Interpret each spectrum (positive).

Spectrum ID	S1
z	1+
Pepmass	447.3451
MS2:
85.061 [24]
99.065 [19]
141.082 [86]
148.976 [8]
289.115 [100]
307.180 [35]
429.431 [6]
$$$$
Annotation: Tentative composition C28H47O4+. This scan alone may not settle the call. Some main peaks are unassigned, so the spectrum may be mixed. Retention 4365 s.

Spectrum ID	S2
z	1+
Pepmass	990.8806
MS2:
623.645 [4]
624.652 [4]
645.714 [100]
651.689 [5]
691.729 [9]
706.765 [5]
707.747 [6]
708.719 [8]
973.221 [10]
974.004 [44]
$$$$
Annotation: Tentative composition C65H116NO5+. This scan alone may not settle the call. Retention 4367 s.

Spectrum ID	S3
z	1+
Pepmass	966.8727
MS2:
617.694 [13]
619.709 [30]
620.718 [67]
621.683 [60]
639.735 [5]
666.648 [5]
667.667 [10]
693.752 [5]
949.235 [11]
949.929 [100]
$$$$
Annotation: Tentative composition C63H114NO5+. The selected precursor is its M+2 isotope peak. Retention 4367 s.

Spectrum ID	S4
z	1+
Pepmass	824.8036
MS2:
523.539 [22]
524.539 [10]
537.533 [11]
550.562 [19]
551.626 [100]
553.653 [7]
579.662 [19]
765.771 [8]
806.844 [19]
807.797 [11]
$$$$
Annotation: Tentative composition C52H106NO5+. Retention 4370 s.

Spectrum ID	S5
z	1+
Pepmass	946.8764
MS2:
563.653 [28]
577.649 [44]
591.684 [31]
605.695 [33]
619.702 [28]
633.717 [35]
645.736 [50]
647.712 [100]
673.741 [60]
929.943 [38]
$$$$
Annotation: Tentative composition C60H116NO6+. Retention 4372 s.

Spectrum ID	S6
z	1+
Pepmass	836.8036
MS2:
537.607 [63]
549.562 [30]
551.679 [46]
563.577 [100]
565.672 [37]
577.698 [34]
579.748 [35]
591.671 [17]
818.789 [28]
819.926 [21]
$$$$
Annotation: The ion is C53H106NO5+. Retention 4374 s.

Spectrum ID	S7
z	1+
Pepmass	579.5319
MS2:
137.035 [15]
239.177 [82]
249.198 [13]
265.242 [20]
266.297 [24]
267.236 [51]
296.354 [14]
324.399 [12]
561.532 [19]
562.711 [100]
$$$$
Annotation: The ion is C37H71O4+. This scan alone may not settle the call. Retention 4374 s.

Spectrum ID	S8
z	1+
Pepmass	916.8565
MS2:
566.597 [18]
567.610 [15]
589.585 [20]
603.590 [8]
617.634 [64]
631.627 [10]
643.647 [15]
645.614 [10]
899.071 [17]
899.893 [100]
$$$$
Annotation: Tentative composition C59H112NO5+. The selected precursor is its M+2 isotope peak. Retention 4376 s.

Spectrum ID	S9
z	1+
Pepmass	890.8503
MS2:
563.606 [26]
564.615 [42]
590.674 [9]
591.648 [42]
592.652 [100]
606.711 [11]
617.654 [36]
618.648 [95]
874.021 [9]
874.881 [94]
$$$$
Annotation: Tentative composition C57H112NO5+. Retention 4377 s.

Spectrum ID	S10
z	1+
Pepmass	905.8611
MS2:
577.579 [15]
578.572 [26]
603.614 [27]
604.611 [52]
605.626 [47] [C41H81O2+]
606.620 [100] [C40H80NO2+]
631.596 [7] [C37H79N2O5+]
632.614 [20]
888.772 [28]
$$$$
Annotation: Tentative composition C57H113N2O5+. This scan alone may not settle the call. Retention 4381 s.

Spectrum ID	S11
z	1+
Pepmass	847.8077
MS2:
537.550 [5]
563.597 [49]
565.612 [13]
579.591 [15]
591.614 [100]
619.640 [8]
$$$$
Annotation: Tentative composition C55H107O5+. This scan alone may not settle the call. Some main peaks are unassigned, so the spectrum may be mixed. Retention 4382 s.

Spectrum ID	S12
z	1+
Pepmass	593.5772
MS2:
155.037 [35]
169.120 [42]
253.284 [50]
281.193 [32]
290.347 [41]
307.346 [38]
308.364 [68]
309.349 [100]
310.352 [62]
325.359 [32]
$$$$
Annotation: No formula scored well. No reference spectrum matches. Retention 4382 s.

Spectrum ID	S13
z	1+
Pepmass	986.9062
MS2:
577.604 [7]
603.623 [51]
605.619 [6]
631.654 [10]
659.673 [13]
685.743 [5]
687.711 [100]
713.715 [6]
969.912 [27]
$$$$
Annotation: The ion is C63H120NO6+. This scan alone may not settle the call. Retention 4384 s.

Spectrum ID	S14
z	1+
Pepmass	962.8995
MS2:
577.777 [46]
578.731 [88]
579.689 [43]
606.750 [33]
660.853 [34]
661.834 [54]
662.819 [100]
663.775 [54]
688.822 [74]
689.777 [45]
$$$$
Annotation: Tentative composition C61H118NO6+. The selected precursor is its M+2 isotope peak. Retention 4385 s.

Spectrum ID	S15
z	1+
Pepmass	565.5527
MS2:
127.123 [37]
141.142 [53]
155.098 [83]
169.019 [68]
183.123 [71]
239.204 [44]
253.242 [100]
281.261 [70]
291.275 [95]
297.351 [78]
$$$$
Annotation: Low-mass fragments fit 127.123 C7H15N2+. No formula scored well. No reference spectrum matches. Retention 4388 s.

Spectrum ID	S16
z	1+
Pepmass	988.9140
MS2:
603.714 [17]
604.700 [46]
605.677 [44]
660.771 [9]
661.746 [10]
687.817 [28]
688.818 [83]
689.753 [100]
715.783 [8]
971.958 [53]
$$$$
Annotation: Tentative composition C63H120NO6+. The selected precursor is its M+2 isotope peak. Retention 4389 s.

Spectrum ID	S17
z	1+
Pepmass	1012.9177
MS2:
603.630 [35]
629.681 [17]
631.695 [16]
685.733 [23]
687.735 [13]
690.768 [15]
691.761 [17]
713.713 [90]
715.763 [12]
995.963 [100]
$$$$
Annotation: Tentative composition C65H120NO6+. The selected precursor is its M+2 isotope peak. Retention 4391 s.

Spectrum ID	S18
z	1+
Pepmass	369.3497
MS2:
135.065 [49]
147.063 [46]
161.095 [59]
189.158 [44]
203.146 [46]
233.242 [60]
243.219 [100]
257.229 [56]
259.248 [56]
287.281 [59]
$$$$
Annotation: Tentative composition C27H45+. This scan alone may not settle the call. Some main peaks are unassigned, so the spectrum may be mixed. Retention 4393 s.

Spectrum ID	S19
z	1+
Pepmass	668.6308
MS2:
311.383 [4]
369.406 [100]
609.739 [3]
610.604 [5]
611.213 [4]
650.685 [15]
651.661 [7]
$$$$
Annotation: Tentative composition C45H82NO2+. This scan alone may not settle the call. Retention 4393 s.

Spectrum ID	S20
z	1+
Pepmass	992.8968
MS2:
623.699 [4]
625.629 [12] [C44H81O+]
626.687 [4]
647.745 [100] [C46H95+]
709.711 [6]
710.738 [9] [C46H96NO3+]
719.756 [11]
735.796 [6] [C50H103O2+]
975.270 [5]
976.015 [36]
$$$$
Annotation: Tentative composition C65H118NO5+. Retention 4397 s.

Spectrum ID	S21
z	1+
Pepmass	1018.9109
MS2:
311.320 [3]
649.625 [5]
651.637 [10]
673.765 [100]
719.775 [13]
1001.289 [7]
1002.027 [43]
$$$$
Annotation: Tentative composition C67H120NO5+. This scan alone may not settle the call. Retention 4398 s.

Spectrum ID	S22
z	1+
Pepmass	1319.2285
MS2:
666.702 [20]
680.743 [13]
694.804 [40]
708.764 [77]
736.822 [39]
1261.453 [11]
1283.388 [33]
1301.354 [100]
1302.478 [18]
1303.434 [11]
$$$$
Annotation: Tentative composition C90H160NO4+. This ion alone may not settle the call. Some main peaks are unassigned, so the spectrum may be mixed. Retention 4399 s.

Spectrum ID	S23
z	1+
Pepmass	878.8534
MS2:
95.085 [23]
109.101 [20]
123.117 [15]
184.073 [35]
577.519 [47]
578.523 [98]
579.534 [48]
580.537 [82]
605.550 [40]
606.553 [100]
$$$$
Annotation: Low-mass fragments fit 123.117 C9H15+, 109.101 C8H13+, 95.085 C7H11+. No formula scored well. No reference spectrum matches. Retention 4399 s.

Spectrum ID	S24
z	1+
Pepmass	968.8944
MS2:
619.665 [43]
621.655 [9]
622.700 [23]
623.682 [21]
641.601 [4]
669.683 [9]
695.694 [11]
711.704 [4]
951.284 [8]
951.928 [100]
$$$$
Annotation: Tentative composition C63H118NO5+. This scan alone may not settle the call. Retention 4402 s.

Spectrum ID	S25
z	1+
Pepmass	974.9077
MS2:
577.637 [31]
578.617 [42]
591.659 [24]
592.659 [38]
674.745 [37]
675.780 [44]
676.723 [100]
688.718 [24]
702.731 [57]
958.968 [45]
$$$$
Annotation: Tentative composition C62H120NO6+. Retention 4403 s.

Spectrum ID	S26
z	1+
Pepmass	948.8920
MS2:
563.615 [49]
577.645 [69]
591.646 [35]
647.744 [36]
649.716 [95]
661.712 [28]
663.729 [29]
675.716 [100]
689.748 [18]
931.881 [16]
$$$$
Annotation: Tentative composition C60H118NO6+. Retention 4407 s.

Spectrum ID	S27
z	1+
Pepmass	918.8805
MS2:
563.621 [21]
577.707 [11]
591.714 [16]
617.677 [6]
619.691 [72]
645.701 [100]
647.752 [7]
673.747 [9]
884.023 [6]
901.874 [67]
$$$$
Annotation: Tentative composition C59H116NO5+. This scan alone may not settle the call. Retention 4408 s.

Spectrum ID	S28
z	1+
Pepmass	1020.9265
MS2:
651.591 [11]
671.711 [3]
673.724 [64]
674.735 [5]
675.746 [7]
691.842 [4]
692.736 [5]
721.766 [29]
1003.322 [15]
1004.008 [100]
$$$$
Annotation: Tentative composition C67H122NO5+. This scan alone may not settle the call. Retention 4409 s.

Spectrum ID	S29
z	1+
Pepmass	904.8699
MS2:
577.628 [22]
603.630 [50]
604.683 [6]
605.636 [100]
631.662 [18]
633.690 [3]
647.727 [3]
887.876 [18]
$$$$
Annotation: Tentative composition C58H114NO5+. This scan alone may not settle the call. Retention 4410 s.

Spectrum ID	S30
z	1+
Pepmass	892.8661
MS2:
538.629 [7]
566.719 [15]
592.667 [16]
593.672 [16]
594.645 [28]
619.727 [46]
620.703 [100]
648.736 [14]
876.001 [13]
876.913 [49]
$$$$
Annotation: Tentative composition C57H114NO5+. Retention 4412 s.

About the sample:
Organism: Homo sapiens
MS platform: LTQ Orbitrap Velos
Sample: method: lipidomics, positive mode; treatment: icMERS-CoV infection; time: 0 hours; material: Calu-3 2B4 cells
Study: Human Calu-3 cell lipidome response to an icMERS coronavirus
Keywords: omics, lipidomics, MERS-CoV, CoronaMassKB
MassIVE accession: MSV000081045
